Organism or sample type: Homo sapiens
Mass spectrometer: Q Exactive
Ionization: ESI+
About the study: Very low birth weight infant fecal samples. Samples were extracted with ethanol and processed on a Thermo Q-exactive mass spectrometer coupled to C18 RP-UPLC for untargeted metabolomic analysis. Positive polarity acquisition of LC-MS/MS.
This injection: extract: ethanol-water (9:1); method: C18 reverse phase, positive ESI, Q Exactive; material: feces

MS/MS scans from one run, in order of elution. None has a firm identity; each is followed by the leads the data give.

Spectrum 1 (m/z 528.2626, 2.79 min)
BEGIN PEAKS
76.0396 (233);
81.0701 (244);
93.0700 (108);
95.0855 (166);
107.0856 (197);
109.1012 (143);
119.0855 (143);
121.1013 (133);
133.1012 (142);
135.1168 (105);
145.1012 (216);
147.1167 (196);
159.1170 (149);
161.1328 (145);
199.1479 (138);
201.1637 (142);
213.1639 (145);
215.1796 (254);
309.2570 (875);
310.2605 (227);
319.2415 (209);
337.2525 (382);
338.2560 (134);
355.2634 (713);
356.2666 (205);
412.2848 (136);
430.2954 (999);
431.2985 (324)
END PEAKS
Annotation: Ion C26H42NO8S+, likely [M+H]+ of C26H41NO8S; structure open. Class: Steroids and steroid derivatives.
Chance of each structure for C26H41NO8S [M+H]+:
CC(CCC(=O)NCC(=O)O)C1CCC2C3CCC4CC(OS(=O)(=O)O)CCC4(C)C3CC(=O)C12C (in silico): 0.12
other: 0.88

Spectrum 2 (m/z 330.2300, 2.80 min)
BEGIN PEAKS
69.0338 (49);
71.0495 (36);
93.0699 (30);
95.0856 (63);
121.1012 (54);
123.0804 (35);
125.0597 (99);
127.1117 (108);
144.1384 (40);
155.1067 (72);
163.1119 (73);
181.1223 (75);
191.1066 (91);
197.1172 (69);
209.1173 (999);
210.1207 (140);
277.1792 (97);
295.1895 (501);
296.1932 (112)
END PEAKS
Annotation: Main product ions: 295.1895 C17H27O4+, 277.1792 C17H25O3+, 181.1223 C11H17O2+, 163.1119 C11H15O+, 127.1117 C8H15O+, 125.0597 C7H9O2+. Ion C17H32NO5+, likely [M+NH4]+ of C17H28O5; structure open. Some main peaks are unassigned, so the spectrum may be mixed.

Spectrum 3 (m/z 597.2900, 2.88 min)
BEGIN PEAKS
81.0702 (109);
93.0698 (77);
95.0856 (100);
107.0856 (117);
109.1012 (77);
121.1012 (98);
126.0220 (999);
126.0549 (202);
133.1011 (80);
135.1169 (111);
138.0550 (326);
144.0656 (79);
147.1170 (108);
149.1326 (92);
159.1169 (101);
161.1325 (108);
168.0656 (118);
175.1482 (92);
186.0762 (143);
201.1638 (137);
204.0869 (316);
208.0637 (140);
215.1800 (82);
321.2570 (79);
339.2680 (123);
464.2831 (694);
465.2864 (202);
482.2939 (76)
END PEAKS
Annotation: Ion formula probably C26H49N2O9S2+. This scan alone may not settle the call.
Chance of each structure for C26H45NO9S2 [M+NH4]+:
Taurochenodeoxycholic acid 3-sulfate, CC(CCC(=O)NCCS(=O)(=O)O)C1CCC2C3C(O)CC4CC(OS(=O)(=O)O)CCC4(C)C3CCC12C: 0.10
Taurochenodeoxycholic acid 7-sulfate, CC(CCC(=O)NCCS(=O)(=O)O)C1CCC2C3C(OS(=O)(=O)O)CC4CC(O)CCC4(C)C3CCC12C: 0.03
other: 0.87

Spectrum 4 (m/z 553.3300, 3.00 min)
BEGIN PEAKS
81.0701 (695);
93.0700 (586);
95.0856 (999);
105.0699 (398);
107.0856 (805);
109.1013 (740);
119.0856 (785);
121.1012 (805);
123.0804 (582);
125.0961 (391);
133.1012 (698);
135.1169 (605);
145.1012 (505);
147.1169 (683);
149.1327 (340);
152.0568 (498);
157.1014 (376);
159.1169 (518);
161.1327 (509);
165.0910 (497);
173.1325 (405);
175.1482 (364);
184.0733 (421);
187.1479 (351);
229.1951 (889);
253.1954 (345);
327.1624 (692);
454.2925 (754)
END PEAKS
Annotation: Small ions: 119.0856 C9H11+, 107.0856 C8H11+, 95.0856 C7H11+. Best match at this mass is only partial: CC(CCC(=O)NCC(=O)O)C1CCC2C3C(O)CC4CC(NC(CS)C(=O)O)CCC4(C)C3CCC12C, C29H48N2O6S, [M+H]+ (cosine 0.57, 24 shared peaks).

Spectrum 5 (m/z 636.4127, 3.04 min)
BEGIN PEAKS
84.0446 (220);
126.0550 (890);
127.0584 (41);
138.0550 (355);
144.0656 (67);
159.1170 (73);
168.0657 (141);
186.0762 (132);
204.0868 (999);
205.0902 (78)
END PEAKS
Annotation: Small ions: 159.1170 C12H15+, 144.0656 C6H10NO3+, 84.0446 C4H6NO+. Possible markers: 84.0446 (glutamate or glutamine fragment).

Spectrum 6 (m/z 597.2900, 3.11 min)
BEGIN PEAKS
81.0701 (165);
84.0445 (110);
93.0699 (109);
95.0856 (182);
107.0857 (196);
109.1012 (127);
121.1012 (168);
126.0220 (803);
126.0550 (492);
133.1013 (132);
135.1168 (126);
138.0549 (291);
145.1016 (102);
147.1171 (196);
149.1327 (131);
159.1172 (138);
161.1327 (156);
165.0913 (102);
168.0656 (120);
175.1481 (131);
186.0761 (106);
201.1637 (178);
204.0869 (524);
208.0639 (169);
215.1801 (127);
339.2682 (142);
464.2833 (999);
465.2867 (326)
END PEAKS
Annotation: Small ions: 147.1171 C11H15+, 107.0857 C8H11+, 95.0856 C7H11+.

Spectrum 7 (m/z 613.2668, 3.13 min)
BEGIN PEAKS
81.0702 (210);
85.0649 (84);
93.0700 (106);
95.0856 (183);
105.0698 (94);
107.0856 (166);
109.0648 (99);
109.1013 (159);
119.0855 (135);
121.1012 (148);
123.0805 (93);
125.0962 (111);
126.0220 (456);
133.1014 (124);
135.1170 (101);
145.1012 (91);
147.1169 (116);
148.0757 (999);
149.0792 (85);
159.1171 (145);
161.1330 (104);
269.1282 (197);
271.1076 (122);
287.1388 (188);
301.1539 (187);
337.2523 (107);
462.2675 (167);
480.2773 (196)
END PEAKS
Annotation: Small ions: 107.0856 C8H11+, 95.0856 C7H11+, 81.0702 C6H9+.

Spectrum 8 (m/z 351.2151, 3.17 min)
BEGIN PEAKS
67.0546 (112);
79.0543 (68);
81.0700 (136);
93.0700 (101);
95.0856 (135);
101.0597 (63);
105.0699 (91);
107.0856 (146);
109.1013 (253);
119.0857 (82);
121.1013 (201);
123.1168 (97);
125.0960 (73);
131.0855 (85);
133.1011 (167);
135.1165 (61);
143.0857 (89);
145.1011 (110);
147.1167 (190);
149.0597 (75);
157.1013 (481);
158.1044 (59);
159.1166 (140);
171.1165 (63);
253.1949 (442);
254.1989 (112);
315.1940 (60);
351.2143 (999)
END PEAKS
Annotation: Mass differences fit 2 H2O to 315.1940. Ion formula probably C20H31O5+. This scan alone may not settle the call.
